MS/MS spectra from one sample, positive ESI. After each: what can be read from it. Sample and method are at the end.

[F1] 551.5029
[57.070:78] "C4H9+"
[71.086:79] "C5H11+"
[81.070:32] "C6H9+"
[85.102:31] "C6H13+"
[91.952:100]
[95.086:54] "C7H11+"
[109.102:36] "C8H13+"
[218.853:32]
[488.419:30]
[551.507:39] "C35H67O4+ (precursor)"
Result: Ion formula C35H67O4+; adduct and structure open. Class: Glycerolipids. Confidence 0.99. Elutes at 18.8 min. CE 27.5.

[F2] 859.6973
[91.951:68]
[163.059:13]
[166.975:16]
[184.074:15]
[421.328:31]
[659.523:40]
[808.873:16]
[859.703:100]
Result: Best ion formula, uncertain: C51H96NaO8+. This ion alone may not settle the call. Elutes at 18.6 min. CE 27.5.

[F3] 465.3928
[51.069:30]
[57.071:93] "C4H9+"
[69.071:59] "C5H9+"
[81.071:37] "C6H9+"
[90.026:36]
[91.948:56]
[91.954:100]
[95.086:83] "C7H11+"
[109.102:60] "C8H13+"
[121.101:41] "C9H13+"
[127.112:68] "C8H15O+"
[465.397:96] "C29H53O4+ (precursor)"
Result: Ion formula C29H53O4+; adduct and structure open. This scan alone may not settle the call. Confidence 0.94. Elutes at 18.9 min. CE 27.5.

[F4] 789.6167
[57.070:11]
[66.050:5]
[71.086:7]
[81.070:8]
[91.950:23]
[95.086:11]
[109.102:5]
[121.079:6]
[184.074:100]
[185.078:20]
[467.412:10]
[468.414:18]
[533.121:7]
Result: A weak lead: PC 36:1, C44H86NO8P, [M+H]+. What was isolated is the M+1 isotope of that ion. Confidence 0.66. The spectrum may be mixed. Elutes at 18.7 min. CE 27.5.

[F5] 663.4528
[91.949:16]
[201.130:10]
[439.204:25] "C26H32O4P+"
[440.668:9]
[495.268:100] "C30H40O4P+"
[551.330:37] "C34H48O4P+"
[607.390:10] "C38H56O4P+ (C4H8 lost)"
Result: [M+H]+ of C42H63O4P; probably Tris(2,4-di-tert-butylphenyl)phosphate, CC(C)(C)c1ccc(OP(=O)(Oc2ccc(C(C)(C)C)cc2C(C)(C)C)Oc2ccc(C(C)(C)C)cc2C(C)(C)C)c(C(C)(C)C)c1 or a near isomer. Confidence 0.74. Elutes at 18.6 min. CE 27.5.
Ranked candidates for C42H63O4P [M+H]+: 0.48 Tris(2,4-di-tert-butylphenyl)phosphate, CC(C)(C)c1ccc(OP(=O)(Oc2ccc(C(C)(C)C)cc2C(C)(C)C)Oc2ccc(C(C)(C)C)cc2C(C)(C)C)c(C(C)(C)C)c1 | 0.04 tris(3,5-ditert-butylphenyl) phosphate, CC(C)(C)c1cc(OP(=O)(Oc2cc(C(C)(C)C)cc(C(C)(C)C)c2)Oc2cc(C(C)(C)C)cc(C(C)(C)C)c2)cc(C(C)(C)C)c1 | 0.48 not listed

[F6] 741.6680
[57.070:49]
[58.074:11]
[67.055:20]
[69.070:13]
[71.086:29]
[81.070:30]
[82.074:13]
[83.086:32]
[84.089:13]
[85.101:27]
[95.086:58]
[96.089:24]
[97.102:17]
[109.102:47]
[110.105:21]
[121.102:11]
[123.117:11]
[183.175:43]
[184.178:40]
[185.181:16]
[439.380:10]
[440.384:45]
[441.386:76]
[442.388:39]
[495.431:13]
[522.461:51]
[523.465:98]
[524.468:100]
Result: Low-mass fragments fit 123.117 C9H15+, 121.102 C9H13+, 109.102 C8H13+, 97.102 C7H13+, 95.086 C7H11+, 85.101 C6H13+, 83.086 C6H11+, 81.070 C6H9+, 71.086 C5H11+, 69.070 C5H9+, 67.055 C5H7+, 57.070 C4H9+. Elutes at 18.7 min. CE 27.5.

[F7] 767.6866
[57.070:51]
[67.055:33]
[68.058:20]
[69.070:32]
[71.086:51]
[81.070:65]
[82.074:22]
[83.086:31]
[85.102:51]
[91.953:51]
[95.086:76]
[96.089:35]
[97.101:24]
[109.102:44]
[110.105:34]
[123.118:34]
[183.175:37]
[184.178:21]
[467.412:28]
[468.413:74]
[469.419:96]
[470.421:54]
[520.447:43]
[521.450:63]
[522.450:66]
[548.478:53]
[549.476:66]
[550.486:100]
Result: Low-mass fragments fit 123.118 C9H15+, 109.102 C8H13+, 97.101 C7H13+, 95.086 C7H11+, 85.102 C6H13+, 83.086 C6H11+, 81.070 C6H9+, 71.086 C5H11+, 69.070 C5H9+, 67.055 C5H7+, 57.070 C4H9+. Elutes at 18.8 min. CE 27.5.

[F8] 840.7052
[67.055:43] "C5H7+"
[79.055:27] "C6H7+"
[81.070:49] "C6H9+"
[83.086:38] "C6H11+"
[91.953:100]
[93.070:32] "C7H9+"
[95.086:87] "C7H11+"
[97.101:26] "C7H13+"
[107.086:26] "C8H11+"
[121.102:42] "C9H13+"
[123.118:41] "C9H15+"
[131.100:23]
[183.176:34] "C12H23O+"
[257.211:32] "C15H29O3+"
[493.429:30] "C31H57O4+"
[519.440:63] "C33H59O4+"
[706.652:32] "C48H84NO2+"
[749.812:31]
Result: Best ion formula, uncertain: C53H94NO6+. Confidence 0.76. Elutes at 18.8 min. CE 27.5.

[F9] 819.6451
[57.070:10] "C4H9+"
[58.950:4]
[62.095:6]
[67.054:5] "C5H7+"
[71.086:6] "C5H11+"
[81.070:5] "C6H9+"
[85.101:5] "C6H13+"
[91.953:17]
[95.086:7] "C7H11+"
[109.102:8] "C8H13+"
[130.162:5]
[145.164:5]
[183.176:6] "C12H23O+"
[266.941:5]
[353.247:17]
[424.352:6]
[467.412:26]
[489.392:12]
[533.541:6]
[539.884:5]
[591.441:9] "C37H60NaO4+"
[619.470:10] "C39H64NaO4+"
[779.834:6]
[819.649:100] "C51H88NaO6+ (precursor)"
Result: Best ion formula, uncertain: C51H88NaO6+. Elutes at 18.8 min. CE 27.5.

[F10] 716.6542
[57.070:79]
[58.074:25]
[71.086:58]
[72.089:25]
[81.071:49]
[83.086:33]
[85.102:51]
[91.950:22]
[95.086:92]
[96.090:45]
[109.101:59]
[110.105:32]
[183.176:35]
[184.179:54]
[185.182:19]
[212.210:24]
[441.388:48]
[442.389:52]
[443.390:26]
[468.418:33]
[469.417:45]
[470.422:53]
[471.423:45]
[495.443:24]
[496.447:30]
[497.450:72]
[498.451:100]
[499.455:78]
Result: Formula candidates: C46H86NO4+, score 0.63. Assuming C46H86NO4+: fragment formulas: 499.455 C34H59O2+, 498.451 C30H60NO4+, 495.443 C31H59O4+, 471.423 C32H55O2+, 470.422 C28H56NO4+, 442.389 C26H52NO4+, 183.176 C12H23O+, 109.101 C8H13+, 95.086 C7H11+, 85.102 C6H13+, 83.086 C6H11+, 81.071 C6H9+, 71.086 C5H11+, 57.070 C4H9+. Elutes at 18.7 min. CE 27.5.

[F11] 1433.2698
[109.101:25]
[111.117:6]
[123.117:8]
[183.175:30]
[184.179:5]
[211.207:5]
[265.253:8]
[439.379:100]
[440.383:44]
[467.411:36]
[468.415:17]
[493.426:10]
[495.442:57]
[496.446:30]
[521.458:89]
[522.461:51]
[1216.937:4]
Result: Low-mass fragments fit 123.117 C9H15+, 111.117 C8H15+, 109.101 C8H13+. Elutes at 18.8 min. CE 27.5.

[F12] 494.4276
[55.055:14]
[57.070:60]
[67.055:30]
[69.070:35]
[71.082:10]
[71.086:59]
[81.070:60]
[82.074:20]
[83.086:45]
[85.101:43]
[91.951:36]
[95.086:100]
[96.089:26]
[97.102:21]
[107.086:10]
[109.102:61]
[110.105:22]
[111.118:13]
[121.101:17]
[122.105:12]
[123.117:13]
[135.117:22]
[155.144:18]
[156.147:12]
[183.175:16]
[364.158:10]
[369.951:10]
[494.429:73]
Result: Best ion formula, uncertain: C31H57O4+. Elutes at 18.7 min. CE 27.5.

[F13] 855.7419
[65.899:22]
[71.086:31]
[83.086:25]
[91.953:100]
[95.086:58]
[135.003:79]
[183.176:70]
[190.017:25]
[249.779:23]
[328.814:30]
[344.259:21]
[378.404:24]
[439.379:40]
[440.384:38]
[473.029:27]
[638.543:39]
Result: Best ion formula, uncertain: C55H99O6+. This scan alone may not settle the call. Some main peaks are unassigned, so the spectrum may be mixed. Elutes at 18.6 min. CE 27.5.

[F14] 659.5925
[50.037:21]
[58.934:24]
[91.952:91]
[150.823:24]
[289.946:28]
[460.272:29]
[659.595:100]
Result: Likely inorganic or metal-containing ion. Confidence 0.65. Elutes at 18.8 min. CE 27.5.

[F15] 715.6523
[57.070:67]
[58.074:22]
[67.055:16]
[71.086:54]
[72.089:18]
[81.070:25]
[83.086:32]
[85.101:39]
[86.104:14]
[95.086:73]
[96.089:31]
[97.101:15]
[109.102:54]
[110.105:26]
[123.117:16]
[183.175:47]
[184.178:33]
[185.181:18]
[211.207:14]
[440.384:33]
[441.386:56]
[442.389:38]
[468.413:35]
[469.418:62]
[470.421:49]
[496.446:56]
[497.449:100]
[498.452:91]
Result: Low-mass fragments fit 123.117 C9H15+, 109.102 C8H13+, 97.101 C7H13+, 95.086 C7H11+, 85.101 C6H13+, 83.086 C6H11+, 81.070 C6H9+, 71.086 C5H11+, 67.055 C5H7+, 57.070 C4H9+. Formula candidates: C42H87N2O6+, score 0.31. Elutes at 18.7 min. CE 27.5.

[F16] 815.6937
[91.952:14]
[184.074:100] "C5H15NO4P+"
[409.085:5]
[657.787:5]
Result: Ion C47H96N2O6P+, likely [M+H]+ of C47H95N2O6P; structure open. Confidence 0.71. Elutes at 18.7 min. CE 27.5.

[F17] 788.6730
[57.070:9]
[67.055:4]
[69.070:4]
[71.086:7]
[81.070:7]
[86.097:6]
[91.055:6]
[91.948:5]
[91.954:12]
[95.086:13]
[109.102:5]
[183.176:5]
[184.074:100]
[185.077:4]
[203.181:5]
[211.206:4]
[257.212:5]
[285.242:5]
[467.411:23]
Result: Low-mass fragments fit 95.086 C7H11+, 91.055 C7H7+, 86.097 C5H12N+, 81.070 C6H9+, 71.086 C5H11+, 57.070 C4H9+. Elutes at 18.7 min. CE 27.5.

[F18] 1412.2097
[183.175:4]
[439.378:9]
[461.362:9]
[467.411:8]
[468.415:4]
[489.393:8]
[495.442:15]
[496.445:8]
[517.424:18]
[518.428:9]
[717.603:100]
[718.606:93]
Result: Best ion formula, uncertain: C86H164NaO12+. Some main peaks are unassigned, so the spectrum may be mixed. Elutes at 18.7 min. CE 27.5.

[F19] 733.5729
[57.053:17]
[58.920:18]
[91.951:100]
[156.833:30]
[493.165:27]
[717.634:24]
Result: Best ion formula, uncertain: C43H82KO6+. This ion alone may not settle the call. Some main peaks are unassigned, so the spectrum may be mixed. Elutes at 18.6 min. CE 27.5.

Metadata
Species: Mus musculus
Acquired on: Thermo Q Exactive Orbitrap
Study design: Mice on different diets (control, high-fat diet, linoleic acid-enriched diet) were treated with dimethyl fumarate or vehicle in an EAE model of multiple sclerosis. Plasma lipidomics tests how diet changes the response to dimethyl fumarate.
Medium: linoleic acid-enriched diet
Treatment: dimethyl fumarate
Material: blood plasma
Sample metadata: chromatography: Reversed phase; Thermo Acclaim C30 (150 x 2.1mm,3um); diet: LA
Dataset: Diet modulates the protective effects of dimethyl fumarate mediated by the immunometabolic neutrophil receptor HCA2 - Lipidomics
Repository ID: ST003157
